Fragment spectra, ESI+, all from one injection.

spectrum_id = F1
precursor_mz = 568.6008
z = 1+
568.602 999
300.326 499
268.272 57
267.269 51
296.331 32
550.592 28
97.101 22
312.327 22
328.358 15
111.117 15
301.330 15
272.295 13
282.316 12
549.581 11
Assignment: Ranked ion formulas (unconfirmed): C37H78NO2+, score 0.87. The first would be C37H77NO2 as [M+H]+. Elutes at 61.9 min.

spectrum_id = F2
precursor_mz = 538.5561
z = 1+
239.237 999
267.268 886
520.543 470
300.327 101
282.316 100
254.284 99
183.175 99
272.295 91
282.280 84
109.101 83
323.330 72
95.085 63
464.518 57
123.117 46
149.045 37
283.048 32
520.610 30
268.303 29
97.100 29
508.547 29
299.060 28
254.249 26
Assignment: Ion C35H72NO2+, likely [M+H]+ of C35H71NO2; structure open. Estimated probability 0.75. Elutes at 61.9 min.

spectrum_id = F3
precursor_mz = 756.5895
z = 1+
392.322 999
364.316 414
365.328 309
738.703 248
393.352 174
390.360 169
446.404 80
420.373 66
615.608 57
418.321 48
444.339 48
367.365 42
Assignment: Ion formula probably C43H83NO7P+. Estimated probability 0.65. Elutes at 62.0 min.

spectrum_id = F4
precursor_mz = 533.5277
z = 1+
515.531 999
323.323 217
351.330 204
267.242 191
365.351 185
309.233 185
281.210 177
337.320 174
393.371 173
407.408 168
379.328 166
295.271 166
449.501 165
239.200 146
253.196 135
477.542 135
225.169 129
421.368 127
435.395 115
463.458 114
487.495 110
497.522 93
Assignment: The ion is C36H69O2+. A better scan would help confirm this. Much of the strong signal is not assigned to this ion. Elutes at 62.0 min.

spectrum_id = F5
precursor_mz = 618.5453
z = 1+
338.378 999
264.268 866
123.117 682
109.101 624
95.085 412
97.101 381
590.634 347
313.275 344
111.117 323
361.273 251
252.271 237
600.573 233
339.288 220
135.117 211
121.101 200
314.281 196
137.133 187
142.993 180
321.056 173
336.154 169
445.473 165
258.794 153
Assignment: Ion formula probably C39H72NO4+. A better scan would help confirm this. Estimated probability 0.81. Elutes at 62.0 min.

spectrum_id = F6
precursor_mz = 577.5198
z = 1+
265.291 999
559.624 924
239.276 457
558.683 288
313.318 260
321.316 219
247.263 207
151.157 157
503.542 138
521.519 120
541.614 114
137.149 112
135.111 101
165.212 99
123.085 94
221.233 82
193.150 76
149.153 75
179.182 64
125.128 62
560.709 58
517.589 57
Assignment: The ion is C37H69O4+. A better scan would help confirm this. Elutes at 62.1 min.

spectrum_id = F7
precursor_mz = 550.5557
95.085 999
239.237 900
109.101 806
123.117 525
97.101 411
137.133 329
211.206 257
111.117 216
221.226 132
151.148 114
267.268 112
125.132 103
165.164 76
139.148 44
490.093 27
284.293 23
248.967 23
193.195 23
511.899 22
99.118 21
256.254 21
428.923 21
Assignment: Ion formula probably C36H72NO2+. Another ion of the same compound would help confirm this. Estimated probability 0.75. Elutes at 62.1 min.

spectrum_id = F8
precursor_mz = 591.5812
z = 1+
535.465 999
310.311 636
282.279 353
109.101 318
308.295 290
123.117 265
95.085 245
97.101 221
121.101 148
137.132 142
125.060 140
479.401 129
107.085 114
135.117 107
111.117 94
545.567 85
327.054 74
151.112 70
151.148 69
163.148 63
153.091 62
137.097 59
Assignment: Small ions: 123.117 C9H15+, 109.101 C8H13+, 95.085 C7H11+. Elutes at 62.2 min.

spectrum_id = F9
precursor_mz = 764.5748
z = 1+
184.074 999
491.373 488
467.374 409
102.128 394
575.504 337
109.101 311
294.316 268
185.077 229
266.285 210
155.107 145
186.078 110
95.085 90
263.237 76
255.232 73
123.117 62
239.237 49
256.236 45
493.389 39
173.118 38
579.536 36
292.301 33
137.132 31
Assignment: Small ions: 155.107 C9H15O2+, 109.101 C8H13+, 102.128 C6H16N+. Elutes at 62.2 min.

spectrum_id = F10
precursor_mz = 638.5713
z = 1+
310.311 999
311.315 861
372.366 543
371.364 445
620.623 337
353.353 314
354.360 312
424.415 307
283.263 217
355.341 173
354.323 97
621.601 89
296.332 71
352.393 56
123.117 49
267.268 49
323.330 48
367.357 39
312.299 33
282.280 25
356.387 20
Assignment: Ion formula probably C39H76NO5+. Elutes at 62.3 min.

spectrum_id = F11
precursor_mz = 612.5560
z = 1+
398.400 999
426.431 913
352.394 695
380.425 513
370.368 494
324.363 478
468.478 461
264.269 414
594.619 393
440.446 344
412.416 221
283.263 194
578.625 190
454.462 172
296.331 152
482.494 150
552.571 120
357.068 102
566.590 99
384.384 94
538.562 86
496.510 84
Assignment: Ion formula probably C37H74NO5+. Estimated probability 0.77. Elutes at 62.3 min.

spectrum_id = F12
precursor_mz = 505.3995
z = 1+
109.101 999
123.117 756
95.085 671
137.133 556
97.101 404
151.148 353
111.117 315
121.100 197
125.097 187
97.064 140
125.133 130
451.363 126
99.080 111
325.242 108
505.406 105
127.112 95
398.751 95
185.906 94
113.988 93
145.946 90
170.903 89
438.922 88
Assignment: Small ions: 123.117 C9H15+, 109.101 C8H13+, 95.085 C7H11+. Elutes at 62.3 min.

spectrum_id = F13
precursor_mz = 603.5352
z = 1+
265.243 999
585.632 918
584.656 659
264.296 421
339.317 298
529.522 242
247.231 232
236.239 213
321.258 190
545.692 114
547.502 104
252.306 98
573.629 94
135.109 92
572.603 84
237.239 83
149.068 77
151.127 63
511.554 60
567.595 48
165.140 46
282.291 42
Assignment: The ion is C39H71O4+. A better scan would help confirm this. Much of the strong signal is not assigned to this ion. Elutes at 62.4 min.

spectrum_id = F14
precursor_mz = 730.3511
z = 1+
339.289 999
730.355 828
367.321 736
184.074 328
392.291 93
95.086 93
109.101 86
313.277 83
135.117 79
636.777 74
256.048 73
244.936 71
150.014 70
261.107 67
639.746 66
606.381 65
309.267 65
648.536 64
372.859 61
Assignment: Small ions: 135.117 C10H15+, 109.101 C8H13+, 95.086 C7H11+. Elutes at 62.7 min.

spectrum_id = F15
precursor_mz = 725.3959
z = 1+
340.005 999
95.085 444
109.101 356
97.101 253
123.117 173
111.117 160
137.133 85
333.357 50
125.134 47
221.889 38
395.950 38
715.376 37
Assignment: Small ions: 109.101 C8H13+, 97.101 C7H13+, 95.085 C7H11+. Elutes at 62.8 min.

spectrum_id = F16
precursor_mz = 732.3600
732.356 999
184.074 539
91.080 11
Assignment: Ranked ion formulas (unconfirmed): C33H59NNaO13S+, score 0.24. Elutes at 62.9 min.

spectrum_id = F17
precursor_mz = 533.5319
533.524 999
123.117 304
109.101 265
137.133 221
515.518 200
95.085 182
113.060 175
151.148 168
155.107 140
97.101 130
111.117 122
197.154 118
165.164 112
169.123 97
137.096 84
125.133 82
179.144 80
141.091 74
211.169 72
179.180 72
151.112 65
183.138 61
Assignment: Small ions: 137.133 C10H17+, 123.117 C9H15+, 109.101 C8H13+. Elutes at 63.1 min.

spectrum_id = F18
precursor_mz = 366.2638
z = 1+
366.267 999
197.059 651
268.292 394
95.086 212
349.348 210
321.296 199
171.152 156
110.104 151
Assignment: Ion formula probably C21H36NO4+. A better scan would help confirm this. Elutes at 63.2 min.

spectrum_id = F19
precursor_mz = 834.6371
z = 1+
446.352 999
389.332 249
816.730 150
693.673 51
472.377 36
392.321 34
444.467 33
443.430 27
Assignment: The ion is C49H89NO7P+. Class: Glycerophospholipids. A better scan would help confirm this. Estimated probability 0.96. Elutes at 63.3 min.

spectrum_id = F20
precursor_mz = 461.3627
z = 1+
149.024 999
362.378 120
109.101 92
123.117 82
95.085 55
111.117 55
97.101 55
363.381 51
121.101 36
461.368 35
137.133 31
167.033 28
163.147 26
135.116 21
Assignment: Ion C29H49O4+, likely [M+H]+ of C29H48O4; structure open. Class: Benzene and substituted derivatives. Estimated probability 0.88. Elutes at 63.3 min.
Candidates for C29H48O4 [M+H]+, with the chance of each: 1-O-decyl 2-O-undecyl benzene-1,2-dicarboxylate, CCCCCCCCCCCOC(=O)c1ccccc1C(=O)OCCCCCCCCCC (19%); 2-henicosoxycarbonylbenzoic acid, CCCCCCCCCCCCCCCCCCCCCOC(=O)c1ccccc1C(=O)O (7%); 1-O-decyl 2-O-(9-methyldecyl) benzene-1,2-dicarboxylate, CCCCCCCCCCOC(=O)c1ccccc1C(=O)OCCCCCCCCC(C)C (3%); something else (71%)

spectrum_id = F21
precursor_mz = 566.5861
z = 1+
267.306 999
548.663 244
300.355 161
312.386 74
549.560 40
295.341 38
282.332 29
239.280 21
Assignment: The ion is C37H76NO2+. A better scan would help confirm this. Elutes at 63.3 min.

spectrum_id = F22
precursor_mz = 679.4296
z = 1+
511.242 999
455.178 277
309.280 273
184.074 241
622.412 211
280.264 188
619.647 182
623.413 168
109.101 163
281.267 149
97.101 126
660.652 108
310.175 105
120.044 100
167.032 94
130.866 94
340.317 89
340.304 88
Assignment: Small ions: 109.101 C8H13+, 97.101 C7H13+. Elutes at 63.3 min.

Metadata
Sample origin: Homo sapiens
MS platform: LTQ Orbitrap Velos
Preparation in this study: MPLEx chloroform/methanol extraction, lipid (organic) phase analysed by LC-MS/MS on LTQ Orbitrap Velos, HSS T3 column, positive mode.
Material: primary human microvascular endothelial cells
Treatment: mock infection
Time: 24 h
Method: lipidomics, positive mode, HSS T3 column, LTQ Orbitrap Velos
Extract: MPLEx chloroform phase (lipids)
Study: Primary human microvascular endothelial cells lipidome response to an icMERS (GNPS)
